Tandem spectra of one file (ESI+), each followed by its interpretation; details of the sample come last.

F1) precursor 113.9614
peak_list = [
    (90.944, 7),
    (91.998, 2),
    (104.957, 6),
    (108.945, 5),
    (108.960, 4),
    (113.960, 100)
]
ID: Likely inorganic or metal-containing ion. A better scan would help confirm this. RT = 600 s

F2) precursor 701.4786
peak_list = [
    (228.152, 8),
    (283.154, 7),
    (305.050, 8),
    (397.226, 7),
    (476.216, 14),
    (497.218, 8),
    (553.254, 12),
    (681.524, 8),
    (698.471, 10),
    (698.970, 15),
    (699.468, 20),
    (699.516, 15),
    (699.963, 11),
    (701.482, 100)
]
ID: Ion formula C36H70NaO11+; adduct and structure open. Another ion of the same compound would help confirm this. RT = 493 s

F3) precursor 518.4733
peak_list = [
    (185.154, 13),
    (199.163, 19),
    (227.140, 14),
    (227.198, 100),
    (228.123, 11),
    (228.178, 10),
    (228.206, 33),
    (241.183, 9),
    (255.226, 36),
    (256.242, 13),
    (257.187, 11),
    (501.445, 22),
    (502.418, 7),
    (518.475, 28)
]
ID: Ion formula C30H64NO5+; adduct and structure open. A better scan would help confirm this. Much of the strong signal is not assigned to this ion. RT = 583 s

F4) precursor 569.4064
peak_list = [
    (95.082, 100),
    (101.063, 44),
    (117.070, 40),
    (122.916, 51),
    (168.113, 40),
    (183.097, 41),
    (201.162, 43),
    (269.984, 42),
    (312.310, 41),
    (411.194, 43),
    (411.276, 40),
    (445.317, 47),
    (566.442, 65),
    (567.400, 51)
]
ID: Tentative composition C30H58NaO8+. Another ion of the same compound would help confirm this. RT = 501 s

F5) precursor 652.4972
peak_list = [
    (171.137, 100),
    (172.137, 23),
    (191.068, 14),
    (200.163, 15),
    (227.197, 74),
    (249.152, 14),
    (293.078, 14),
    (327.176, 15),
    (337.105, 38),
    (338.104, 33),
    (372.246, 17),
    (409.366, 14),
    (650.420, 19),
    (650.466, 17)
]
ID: Tentative composition C34H70NO10+. A better scan would help confirm this. RT = 495 s

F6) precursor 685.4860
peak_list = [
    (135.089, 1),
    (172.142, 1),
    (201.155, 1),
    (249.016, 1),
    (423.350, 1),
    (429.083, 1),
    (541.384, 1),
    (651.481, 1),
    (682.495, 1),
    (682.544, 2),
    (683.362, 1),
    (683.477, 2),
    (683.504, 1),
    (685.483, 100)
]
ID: Tentative composition C36H70NaO10+. Another ion of the same compound would help confirm this. RT = 519 s

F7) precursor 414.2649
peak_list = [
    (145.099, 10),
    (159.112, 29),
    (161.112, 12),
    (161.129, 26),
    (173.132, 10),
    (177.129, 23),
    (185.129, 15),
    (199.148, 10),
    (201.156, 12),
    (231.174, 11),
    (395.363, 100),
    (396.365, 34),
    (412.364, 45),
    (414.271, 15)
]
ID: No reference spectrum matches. No confident formula. RT = 506 s

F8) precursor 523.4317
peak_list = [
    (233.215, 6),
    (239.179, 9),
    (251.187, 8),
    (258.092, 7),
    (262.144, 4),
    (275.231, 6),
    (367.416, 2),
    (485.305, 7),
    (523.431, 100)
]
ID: Ion formula C30H60NaO5+; adduct and structure open. Another ion of the same compound would help confirm this. RT = 586 s

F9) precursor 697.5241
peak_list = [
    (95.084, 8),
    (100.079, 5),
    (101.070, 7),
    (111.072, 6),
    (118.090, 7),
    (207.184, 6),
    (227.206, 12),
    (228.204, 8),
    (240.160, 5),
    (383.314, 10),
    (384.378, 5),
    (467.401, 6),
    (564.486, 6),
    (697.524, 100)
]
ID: Tentative composition C38H74NaO9+. Another ion of the same compound would help confirm this. RT = 572 s

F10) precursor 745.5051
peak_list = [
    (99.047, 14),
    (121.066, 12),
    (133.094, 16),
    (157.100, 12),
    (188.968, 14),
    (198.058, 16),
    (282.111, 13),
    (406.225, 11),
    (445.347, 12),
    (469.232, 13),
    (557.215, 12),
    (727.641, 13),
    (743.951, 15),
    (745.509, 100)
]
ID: Ion formula C38H74NaO12+; adduct and structure open. Another ion of the same compound would help confirm this. RT = 490 s

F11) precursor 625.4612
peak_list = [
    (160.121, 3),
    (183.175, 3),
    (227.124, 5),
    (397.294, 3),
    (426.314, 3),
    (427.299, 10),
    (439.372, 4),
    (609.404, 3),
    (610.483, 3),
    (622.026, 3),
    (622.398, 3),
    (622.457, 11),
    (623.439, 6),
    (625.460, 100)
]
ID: Tentative composition C34H66NaO8+. Another ion of the same compound would help confirm this. RT = 549 s

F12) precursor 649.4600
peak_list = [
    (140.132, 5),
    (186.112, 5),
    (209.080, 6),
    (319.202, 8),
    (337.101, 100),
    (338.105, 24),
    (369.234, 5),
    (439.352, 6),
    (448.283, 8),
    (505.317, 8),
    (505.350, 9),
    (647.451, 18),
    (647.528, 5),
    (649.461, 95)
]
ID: Tentative composition C36H66NaO8+. Another ion of the same compound would help confirm this. RT = 551 s

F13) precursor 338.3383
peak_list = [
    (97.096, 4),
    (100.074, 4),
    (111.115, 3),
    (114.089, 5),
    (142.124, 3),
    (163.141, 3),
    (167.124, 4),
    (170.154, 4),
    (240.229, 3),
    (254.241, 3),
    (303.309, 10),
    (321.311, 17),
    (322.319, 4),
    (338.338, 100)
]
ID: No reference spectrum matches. No confident formula. Losses from the precursor: NH3 to 321.311. Small ions: 111.115 C8H15+. RT = 505 s

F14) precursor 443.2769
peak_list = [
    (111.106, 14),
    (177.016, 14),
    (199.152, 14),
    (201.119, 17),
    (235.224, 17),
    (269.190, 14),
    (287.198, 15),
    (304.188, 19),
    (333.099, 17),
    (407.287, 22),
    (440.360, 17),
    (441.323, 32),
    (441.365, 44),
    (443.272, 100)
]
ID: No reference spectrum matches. No confident formula. RT = 496 s

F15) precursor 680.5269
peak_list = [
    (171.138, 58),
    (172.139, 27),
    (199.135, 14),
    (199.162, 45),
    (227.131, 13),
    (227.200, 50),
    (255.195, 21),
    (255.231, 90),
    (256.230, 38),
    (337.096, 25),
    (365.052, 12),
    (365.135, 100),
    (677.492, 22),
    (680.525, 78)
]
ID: Tentative composition C36H74NO10+. A better scan would help confirm this. RT = 519 s.
Peaks: m/z 171.138 C10H19O2+ | m/z 227.200 C14H27O2+ | m/z 255.195 C15H27O3+ | m/z 255.231 C16H31O2+ | m/z 256.230 C15H30NO2+ | m/z 680.525 C36H74NO10+ (precursor)

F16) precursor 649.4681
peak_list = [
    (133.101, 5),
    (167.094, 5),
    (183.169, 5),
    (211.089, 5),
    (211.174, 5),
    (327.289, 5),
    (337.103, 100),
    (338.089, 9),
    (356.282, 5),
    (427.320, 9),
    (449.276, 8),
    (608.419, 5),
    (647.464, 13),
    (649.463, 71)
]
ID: Tentative composition C36H66NaO8+. Another ion of the same compound would help confirm this. RT = 555 s

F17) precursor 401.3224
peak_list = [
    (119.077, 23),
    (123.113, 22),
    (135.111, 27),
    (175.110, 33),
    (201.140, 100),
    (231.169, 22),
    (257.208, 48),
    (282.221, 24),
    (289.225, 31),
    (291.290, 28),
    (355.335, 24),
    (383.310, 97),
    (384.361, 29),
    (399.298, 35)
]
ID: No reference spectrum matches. No confident formula. Losses from the precursor: H2O to 383.310. Small ions: 135.111 C5H15N2O2+. RT = 486 s

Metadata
Organism: Homo sapiens
MS platform: maXis
This injection: clinical group: deceased; material: skin swab; treatment: decomposition of donor body outdoors; extract: 80% methanol; method: reverse phase C18, positive ESI, maXis II
Study: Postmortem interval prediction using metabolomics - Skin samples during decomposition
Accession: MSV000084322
